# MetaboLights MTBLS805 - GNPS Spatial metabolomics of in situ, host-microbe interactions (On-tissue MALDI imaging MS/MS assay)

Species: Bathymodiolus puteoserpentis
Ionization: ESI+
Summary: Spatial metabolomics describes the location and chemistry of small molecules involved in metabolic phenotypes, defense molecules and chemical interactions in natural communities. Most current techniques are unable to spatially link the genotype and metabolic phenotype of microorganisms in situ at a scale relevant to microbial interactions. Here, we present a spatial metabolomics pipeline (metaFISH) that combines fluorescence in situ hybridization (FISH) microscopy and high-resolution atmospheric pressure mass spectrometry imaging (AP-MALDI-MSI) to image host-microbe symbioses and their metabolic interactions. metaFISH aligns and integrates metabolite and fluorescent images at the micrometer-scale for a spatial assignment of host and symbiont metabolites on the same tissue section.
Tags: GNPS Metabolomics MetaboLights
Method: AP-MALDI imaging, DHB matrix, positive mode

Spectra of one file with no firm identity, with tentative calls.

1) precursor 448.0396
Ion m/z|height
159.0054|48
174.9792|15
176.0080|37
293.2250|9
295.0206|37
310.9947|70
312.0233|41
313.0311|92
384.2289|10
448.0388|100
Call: Unknown.

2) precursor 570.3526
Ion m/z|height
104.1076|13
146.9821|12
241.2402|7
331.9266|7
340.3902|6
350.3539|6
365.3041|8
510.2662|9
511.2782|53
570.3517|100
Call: Likely the lipid LPC 20:2 (C28H54NO7P, [M+Na]+).

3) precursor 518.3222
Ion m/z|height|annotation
104.1077|62|C5H14NO+
146.9821|18|C2H5NaO4P+
184.0734|4|
313.2731|4|C19H37O3+
458.2347|8|
459.2472|69|C21H41NaO7P+ (loss of C3H9N)
460.2509|5|
495.0864|4|
515.5606|4|
518.3208|100|precursor
Call: A weak lead: LPC 16:0, C24H50NO7P, [M+Na]+.

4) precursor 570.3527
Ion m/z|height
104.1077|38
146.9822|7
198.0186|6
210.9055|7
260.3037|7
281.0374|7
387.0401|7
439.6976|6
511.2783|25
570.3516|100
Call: A weak lead: LPC 20:2, C28H54NO7P, [M+Na]+.

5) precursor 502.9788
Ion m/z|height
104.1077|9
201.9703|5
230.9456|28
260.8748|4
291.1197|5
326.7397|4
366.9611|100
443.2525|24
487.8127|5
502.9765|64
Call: Likely inorganic or metal-containing ion.

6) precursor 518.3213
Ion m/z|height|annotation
104.1077|45|C5H14NO+
116.9160|4|
146.9821|7|C2H5NaO4P+
255.7941|4|
290.6875|4|
346.3143|3|
449.0711|4|
459.2473|59|C21H41NaO7P+ (loss of C3H9N)
497.2156|3|
518.3207|100|precursor
Call: A weak lead: LPC 16:0, C24H50NO7P, [M+Na]+.

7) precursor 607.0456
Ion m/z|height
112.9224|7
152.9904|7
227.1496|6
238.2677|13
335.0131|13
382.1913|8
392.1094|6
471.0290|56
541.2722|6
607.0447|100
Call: Unassigned.

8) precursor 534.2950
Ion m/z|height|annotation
104.1077|90|C5H14NO+
115.0091|7|
370.8511|7|
381.2730|8|
395.9692|9|
423.3630|8|
446.8235|9|
474.3577|7|
475.2209|33|C21H41KO7P+ (loss of C3H9N)
534.2944|100|precursor
Call: A weak lead: LPC 16:0, C24H50NO7P, [M+K]+.

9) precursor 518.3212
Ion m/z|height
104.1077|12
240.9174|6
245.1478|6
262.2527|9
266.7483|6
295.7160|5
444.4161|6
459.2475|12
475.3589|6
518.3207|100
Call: A weak lead: LPC 16:0, C24H50NO7P, [M+Na]+.

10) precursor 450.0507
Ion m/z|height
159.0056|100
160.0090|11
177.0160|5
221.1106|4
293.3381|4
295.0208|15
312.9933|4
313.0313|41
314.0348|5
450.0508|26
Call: No annotation.

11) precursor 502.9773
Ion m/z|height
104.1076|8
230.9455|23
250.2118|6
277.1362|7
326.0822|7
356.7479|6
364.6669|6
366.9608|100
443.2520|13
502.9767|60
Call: Likely inorganic or metal-containing ion.

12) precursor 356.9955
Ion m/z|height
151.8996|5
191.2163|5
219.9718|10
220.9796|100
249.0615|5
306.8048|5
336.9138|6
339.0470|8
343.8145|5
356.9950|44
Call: Likely inorganic or metal-containing ion.

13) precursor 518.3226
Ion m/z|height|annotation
104.1077|98|C5H14NO+
146.9821|21|C2H5NaO4P+
184.0735|6|
206.0552|6|C5H14NNaO4P+
242.2382|4|
280.2672|4|
344.2499|4|
458.2353|14|
459.2472|100|C21H41NaO7P+ (loss of C3H9N)
518.3205|90|precursor
Call: A weak lead: LPC 16:0, C24H50NO7P, [M+Na]+.

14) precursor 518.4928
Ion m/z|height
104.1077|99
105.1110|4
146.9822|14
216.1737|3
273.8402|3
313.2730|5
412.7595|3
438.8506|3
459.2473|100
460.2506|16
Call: Ion formula probably C34H64NO2+. The call may need more than this one scan.

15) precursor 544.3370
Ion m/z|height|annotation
104.1077|51|C5H14NO+
146.9822|10|C2H5NaO4P+
184.0737|9|
194.0102|6|
229.9332|6|
247.2867|6|
459.1067|7|
485.2632|68|C23H43NaO7P+ (loss of C3H9N)
521.7795|6|
544.3365|100|precursor
Call: Likely the lipid LPC 18:1 (C26H52NO7P, [M+Na]+).
